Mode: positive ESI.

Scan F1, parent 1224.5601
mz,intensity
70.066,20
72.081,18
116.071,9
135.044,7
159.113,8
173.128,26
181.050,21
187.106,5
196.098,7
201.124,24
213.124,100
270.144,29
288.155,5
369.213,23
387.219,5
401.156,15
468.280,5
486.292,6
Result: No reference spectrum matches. No confident formula. Fragments with one fitting formula: 116.071 C5H10NO2+, 72.081 C4H10N+, 70.066 C4H8N+. Retention time: 2.3 min.

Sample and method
Organism or sample type: Mus musculus
Mass spectrometer: Q Exactive
Preparation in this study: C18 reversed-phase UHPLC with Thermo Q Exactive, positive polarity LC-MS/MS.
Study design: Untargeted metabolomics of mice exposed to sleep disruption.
Strain: C57BL/6N
Method: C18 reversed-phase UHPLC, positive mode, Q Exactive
Treatment: sleep disruption (group not specified)
Data set: ONR MouseStudy
Tags: Sleep disruption
